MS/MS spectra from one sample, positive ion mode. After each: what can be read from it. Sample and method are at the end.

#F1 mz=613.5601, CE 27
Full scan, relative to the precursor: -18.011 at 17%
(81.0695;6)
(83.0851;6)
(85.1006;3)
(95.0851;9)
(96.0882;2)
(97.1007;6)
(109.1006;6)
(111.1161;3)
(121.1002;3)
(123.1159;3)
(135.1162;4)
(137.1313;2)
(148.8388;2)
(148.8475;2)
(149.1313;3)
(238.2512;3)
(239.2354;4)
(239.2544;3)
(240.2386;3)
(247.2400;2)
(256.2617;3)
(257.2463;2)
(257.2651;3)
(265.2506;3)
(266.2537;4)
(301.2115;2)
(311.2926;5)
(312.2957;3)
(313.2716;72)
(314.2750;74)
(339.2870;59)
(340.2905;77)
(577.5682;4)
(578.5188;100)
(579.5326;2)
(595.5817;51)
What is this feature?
Tentative composition C37H74NO5+. Retention 12.9 min.

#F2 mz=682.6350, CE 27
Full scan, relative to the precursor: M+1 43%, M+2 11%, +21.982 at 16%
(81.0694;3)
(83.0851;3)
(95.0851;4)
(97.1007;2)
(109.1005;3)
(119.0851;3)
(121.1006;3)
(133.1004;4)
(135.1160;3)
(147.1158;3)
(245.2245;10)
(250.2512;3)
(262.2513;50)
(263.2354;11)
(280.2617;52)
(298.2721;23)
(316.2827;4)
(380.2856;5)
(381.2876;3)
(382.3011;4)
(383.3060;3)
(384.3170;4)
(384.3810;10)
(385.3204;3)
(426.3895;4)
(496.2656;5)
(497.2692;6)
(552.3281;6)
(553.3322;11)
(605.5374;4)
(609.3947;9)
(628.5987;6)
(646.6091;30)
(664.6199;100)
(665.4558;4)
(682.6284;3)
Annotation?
Ion C42H84NO5+, likely [M+H]+ of C42H83NO5; structure open. Retention 12.9 min.
Assigned peaks: 682.6284: C42H84NO5+ precursor; 664.6199: C42H82NO4+ (H2O lost); 646.6091: C42H80NO3+ (2 H2O lost); 628.5987: C42H78NO2+ (3 H2O lost); 384.3810: C24H50NO2+; 316.2827: C18H38NO3+; 298.2721: C18H36NO2+; 280.2617: C18H34NO+; 263.2354: C18H31O+; 262.2513: C18H32N+; 245.2245: C18H29+; 95.0851: C7H11+

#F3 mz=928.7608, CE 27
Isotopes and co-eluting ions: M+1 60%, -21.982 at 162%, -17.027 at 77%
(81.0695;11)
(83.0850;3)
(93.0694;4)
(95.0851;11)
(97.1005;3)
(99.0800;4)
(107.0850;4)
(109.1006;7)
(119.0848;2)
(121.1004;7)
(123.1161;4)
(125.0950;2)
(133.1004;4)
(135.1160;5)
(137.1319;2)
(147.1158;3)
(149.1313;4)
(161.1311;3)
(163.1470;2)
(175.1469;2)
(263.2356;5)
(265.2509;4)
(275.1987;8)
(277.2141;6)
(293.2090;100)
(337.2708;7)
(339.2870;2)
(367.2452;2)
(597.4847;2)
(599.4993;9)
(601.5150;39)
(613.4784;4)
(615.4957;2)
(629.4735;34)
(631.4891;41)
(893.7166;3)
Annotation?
Tentative composition C57H102NO8+. Retention 13.0 min.
Assigned peaks: 631.4891: C39H67O6+; 629.4735: C39H65O6+; 613.4784: C39H65O5+; 601.5150: C39H69O4+; 599.4993: C39H67O4+; 337.2708: C21H37O3+; 293.2090: C18H29O3+; 277.2141: C18H29O2+; 275.1987: C18H27O2+; 265.2509: C18H33O+; 263.2356: C18H31O+; 149.1313: C11H17+; 135.1160: C10H15+; 123.1161: C9H15+; 121.1004: C9H13+; 109.1006: C8H13+; 107.0850: C8H11+; 95.0851: C7H11+; 81.0695: C6H9+

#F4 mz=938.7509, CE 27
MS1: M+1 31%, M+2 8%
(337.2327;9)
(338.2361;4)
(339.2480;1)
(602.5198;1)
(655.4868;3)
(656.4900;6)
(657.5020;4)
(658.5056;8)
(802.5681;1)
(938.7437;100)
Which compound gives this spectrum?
Tentative composition C57H102NaO8+. Retention 13.0 min.

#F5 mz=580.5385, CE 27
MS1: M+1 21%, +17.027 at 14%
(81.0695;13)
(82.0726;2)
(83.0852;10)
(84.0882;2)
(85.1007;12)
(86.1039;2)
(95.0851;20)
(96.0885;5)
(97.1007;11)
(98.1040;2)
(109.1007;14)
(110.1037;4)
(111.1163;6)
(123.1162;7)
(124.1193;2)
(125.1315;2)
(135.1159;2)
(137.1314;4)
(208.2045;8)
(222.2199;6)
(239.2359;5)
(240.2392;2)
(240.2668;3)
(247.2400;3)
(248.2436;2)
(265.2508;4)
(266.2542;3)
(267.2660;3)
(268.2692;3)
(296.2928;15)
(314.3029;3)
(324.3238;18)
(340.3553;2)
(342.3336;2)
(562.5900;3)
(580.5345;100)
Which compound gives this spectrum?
Tentative composition C37H71O4+. Retention 13.1 min.

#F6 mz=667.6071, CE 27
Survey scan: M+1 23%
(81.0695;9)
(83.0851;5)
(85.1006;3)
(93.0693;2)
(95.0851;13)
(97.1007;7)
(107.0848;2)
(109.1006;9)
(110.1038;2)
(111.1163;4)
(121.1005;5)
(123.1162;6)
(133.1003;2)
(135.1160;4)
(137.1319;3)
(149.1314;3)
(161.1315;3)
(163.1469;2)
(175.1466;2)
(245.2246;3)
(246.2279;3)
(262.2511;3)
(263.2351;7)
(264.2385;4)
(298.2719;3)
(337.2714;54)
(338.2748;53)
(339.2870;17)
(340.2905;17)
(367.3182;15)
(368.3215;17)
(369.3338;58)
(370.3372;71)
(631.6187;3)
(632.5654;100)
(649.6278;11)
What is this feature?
Tentative composition C41H80NO5+. Retention 13.1 min.

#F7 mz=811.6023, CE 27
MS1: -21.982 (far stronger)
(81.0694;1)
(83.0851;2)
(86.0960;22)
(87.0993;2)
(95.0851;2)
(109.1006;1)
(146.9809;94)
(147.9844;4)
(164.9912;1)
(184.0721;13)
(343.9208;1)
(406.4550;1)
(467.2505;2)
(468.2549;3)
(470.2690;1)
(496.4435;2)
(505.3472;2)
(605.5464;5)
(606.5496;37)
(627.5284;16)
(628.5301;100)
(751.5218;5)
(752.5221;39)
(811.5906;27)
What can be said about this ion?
Mass differences fit C3H9N to 752.5221. Small ions: 86.0960 C5H12N+. Retention 13.1 min.

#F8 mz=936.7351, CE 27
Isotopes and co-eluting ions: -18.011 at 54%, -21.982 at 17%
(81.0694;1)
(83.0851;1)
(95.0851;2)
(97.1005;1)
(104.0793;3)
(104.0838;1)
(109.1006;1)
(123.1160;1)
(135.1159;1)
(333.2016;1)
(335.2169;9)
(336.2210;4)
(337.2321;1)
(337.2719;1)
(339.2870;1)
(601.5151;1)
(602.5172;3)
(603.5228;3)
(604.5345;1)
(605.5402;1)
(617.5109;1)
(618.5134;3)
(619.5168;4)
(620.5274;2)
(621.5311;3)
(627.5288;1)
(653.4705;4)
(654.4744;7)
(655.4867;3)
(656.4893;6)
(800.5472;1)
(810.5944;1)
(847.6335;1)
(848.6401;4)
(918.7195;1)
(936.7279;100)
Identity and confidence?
Tentative composition C57H100NaO8+. Retention 13.2 min.

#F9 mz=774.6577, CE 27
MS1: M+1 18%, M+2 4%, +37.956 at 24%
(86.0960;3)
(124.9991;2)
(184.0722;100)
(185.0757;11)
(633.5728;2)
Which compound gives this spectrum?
Probably SM 39:1;O2, C44H89N2O6P, as [M+H]+. What was isolated is the M+1 isotope of that ion. Retention 13.2 min.

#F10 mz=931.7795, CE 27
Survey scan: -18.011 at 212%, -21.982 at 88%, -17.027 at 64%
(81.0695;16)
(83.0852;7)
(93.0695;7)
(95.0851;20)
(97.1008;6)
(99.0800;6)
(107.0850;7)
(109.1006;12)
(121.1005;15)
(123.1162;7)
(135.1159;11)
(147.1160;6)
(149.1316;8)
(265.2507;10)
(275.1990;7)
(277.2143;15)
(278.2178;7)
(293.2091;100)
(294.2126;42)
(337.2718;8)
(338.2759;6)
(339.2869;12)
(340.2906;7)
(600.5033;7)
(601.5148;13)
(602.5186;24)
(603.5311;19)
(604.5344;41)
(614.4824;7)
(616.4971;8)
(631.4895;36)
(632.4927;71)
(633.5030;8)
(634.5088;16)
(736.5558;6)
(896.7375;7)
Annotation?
Tentative composition C57H104NO8+. Retention 13.3 min.

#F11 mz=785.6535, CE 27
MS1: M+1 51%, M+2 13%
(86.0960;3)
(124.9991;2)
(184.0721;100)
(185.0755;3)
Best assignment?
Probably SM 40:2;O2, C45H89N2O6P, as [M+H]+. Retention 13.3 min.
Assigned peaks: 184.0721: C5H15NO4P+

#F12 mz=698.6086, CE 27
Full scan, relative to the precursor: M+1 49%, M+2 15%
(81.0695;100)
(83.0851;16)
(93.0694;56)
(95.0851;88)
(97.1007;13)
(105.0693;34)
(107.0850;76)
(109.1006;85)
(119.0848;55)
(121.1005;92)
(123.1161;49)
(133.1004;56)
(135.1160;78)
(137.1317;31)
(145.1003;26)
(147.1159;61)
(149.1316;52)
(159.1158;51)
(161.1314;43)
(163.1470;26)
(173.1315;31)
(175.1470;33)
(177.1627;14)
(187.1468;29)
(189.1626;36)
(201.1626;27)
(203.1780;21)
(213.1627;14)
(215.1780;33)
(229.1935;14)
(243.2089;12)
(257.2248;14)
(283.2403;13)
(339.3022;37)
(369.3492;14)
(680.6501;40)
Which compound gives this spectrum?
Ion C45H80NO4+, likely [M+NH4]+ of C45H76O4; structure open. Retention 13.3 min.
Assigned peaks: 369.3492: C27H45+; 339.3022: C25H39+; 283.2403: C21H31+; 257.2248: C19H29+; 243.2089: C18H27+; 229.1935: C17H25+; 215.1780: C16H23+; 213.1627: C16H21+; 203.1780: C15H23+; 201.1626: C15H21+; 189.1626: C14H21+; 187.1468: C14H19+; 177.1627: C13H21+; 175.1470: C13H19+; 173.1315: C13H17+; 163.1470: C12H19+; 161.1314: C12H17+; 159.1158: C12H15+; 149.1316: C11H17+; 147.1159: C11H15+; 145.1003: C11H13+; 137.1317: C10H17+; 135.1160: C10H15+; 133.1004: C10H13+; 123.1161: C9H15+; 121.1005: C9H13+; 119.0848: C9H11+; 109.1006: C8H13+; 107.0850: C8H11+; 105.0693: C8H9+; 97.1007: C7H13+; 95.0851: C7H11+; 93.0694: C7H9+; 83.0851: C6H11+; 81.0695: C6H9+

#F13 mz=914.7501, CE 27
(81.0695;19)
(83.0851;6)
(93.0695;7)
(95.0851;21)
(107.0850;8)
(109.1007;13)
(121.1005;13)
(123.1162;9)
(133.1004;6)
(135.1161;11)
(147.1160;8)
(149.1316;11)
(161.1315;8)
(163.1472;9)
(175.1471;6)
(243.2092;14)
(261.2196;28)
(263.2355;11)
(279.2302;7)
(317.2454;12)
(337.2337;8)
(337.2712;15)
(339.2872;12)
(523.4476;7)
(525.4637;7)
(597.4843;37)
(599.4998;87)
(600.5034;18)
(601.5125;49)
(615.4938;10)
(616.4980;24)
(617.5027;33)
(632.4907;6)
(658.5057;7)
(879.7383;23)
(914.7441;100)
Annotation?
Tentative composition C55H102NaO8+. The spectrum may be mixed. Retention 13.3 min.

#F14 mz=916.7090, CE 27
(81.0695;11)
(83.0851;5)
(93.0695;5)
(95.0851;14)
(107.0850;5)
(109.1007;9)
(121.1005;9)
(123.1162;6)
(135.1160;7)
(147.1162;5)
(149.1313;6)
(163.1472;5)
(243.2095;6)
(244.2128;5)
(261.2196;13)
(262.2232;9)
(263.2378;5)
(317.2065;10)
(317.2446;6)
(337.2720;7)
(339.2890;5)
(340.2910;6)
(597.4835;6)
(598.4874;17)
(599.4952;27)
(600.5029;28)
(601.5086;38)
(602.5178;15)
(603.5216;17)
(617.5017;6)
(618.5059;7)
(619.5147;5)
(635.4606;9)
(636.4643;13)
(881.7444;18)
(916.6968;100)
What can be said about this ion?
Tentative composition C57H96NaO7+. The spectrum may be mixed. Retention 13.3 min.

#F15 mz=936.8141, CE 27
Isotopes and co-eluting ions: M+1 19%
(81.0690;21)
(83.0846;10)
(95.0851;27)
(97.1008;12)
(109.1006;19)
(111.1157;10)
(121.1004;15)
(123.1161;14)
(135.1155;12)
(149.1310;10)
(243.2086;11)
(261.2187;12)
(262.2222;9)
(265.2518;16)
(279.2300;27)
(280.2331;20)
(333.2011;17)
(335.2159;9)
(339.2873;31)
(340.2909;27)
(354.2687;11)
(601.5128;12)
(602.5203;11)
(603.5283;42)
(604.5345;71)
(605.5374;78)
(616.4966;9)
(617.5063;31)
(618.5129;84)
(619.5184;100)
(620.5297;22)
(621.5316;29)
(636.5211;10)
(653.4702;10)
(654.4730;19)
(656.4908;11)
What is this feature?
Small ions: 123.1161 C9H15+, 121.1004 C9H13+, 111.1157 C8H15+, 109.1006 C8H13+, 97.1008 C7H13+, 95.0851 C7H11+, 83.0846 C6H11+. Retention 13.4 min.

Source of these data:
Organism: Helicoverpa armigera
MS platform: Thermo Fusion Tribrid Orbitrap
Sample metadata: treatment: artificial diet with rCanPI-7 protease inhibitor; time: mid response (12-24 h); medium: artificial diet; material: whole larvae; method: positive mode; sample source: Mid
Dataset: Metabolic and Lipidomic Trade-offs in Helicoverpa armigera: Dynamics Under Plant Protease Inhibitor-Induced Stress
